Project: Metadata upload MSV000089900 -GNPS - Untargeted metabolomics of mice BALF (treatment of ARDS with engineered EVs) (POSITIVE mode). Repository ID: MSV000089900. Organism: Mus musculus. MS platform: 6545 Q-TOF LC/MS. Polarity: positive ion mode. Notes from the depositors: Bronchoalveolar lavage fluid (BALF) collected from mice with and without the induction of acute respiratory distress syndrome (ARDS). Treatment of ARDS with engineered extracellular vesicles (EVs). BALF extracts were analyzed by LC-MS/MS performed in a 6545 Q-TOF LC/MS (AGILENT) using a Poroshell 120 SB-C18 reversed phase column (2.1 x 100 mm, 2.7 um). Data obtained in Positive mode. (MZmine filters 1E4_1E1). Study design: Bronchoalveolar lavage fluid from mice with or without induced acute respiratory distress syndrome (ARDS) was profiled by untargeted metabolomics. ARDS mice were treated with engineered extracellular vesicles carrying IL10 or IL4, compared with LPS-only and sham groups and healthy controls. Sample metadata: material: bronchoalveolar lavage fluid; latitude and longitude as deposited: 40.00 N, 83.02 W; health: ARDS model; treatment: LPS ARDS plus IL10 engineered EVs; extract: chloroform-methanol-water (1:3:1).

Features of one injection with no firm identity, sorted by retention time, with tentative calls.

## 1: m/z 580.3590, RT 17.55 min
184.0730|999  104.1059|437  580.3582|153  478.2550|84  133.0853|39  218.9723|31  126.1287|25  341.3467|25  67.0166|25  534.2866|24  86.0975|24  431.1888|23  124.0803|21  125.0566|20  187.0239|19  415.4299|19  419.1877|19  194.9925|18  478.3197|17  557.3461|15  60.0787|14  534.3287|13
Ion formula probably C28H55NO9P+. Confidence 0.56.
Peaks:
- 580.3582 precursor
- 478.2550 C22H41NO8P+
- 184.0730 C5H15NO4P+
- 104.1059 C5H14NO+

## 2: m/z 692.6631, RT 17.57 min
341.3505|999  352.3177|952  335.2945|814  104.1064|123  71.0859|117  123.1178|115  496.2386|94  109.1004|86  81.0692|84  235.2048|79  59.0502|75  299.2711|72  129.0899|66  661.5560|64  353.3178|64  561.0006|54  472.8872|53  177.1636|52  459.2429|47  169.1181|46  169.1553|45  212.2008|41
Unassigned.

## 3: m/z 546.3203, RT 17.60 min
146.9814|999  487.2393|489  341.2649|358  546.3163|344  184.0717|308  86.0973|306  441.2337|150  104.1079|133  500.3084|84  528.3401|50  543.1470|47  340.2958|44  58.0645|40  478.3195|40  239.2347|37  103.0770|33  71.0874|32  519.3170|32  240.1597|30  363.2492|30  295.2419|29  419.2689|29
Unknown.

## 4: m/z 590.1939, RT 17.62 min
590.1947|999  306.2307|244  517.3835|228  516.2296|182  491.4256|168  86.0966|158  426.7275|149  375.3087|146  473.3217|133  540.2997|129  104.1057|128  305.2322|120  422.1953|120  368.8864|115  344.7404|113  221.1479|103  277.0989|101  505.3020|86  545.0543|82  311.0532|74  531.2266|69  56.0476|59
Not annotated.

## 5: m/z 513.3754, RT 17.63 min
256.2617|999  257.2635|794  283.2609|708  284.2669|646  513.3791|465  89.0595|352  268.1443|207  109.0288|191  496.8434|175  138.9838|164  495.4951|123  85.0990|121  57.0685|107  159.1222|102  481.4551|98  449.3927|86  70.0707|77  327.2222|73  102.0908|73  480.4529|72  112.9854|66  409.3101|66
Unassigned.

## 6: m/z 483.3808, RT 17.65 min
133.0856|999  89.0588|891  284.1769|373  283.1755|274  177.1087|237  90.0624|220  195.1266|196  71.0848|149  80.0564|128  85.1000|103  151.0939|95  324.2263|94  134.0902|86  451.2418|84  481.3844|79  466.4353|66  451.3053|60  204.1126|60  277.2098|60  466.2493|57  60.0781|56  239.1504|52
No annotation.

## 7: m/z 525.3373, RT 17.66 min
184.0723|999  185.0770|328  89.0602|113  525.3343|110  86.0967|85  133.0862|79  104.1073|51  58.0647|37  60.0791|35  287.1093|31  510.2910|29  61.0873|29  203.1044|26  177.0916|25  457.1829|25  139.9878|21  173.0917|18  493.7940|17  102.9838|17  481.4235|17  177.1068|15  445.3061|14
No annotation.

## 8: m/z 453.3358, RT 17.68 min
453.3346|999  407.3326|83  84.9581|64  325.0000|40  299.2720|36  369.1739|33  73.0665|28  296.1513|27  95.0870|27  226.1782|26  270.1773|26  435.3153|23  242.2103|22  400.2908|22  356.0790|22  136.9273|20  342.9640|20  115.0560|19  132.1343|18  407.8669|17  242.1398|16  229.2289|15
Unassigned.

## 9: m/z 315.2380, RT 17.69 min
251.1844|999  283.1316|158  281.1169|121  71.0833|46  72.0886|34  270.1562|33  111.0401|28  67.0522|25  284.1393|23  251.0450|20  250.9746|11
Formula candidates: C15H31N4O3+, score 0.09.

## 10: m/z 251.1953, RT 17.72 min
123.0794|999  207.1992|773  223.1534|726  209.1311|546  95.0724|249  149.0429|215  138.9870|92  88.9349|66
Ion formula C14H28NaO2+; adduct and structure open. Another ion of the same compound would help confirm this.

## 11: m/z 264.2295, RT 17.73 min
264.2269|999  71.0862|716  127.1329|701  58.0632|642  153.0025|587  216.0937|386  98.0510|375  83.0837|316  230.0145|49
Ion formula C15H31NNaO+; adduct and structure open. Another ion of the same compound would help confirm this. Much of the strong signal is not assigned to this ion.

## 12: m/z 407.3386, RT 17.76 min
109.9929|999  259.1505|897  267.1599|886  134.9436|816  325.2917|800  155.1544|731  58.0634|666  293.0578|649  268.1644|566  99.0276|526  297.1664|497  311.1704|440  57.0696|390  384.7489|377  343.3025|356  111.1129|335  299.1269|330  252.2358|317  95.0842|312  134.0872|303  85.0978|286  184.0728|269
Unassigned.

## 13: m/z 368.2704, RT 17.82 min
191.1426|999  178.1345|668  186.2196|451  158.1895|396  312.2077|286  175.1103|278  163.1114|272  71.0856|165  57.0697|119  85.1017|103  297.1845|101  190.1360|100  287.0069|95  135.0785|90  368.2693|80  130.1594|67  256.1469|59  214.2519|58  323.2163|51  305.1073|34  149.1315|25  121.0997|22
Mass differences fit C4H8 to 312.2077. Formula candidates: C23H34N3O+, score 0.09.

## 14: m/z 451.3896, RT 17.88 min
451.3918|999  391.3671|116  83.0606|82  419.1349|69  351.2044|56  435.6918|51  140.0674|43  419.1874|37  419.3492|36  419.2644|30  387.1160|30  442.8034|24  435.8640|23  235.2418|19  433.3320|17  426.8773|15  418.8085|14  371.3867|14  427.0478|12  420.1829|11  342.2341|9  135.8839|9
Mass differences fit C2H4O2 to 391.3671.

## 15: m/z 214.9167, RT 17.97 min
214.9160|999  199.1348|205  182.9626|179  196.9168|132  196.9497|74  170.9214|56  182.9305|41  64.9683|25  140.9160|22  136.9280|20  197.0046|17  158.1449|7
Reads as inorganic or metal-containing ion. This scan alone may not settle the call. Confidence 0.73.
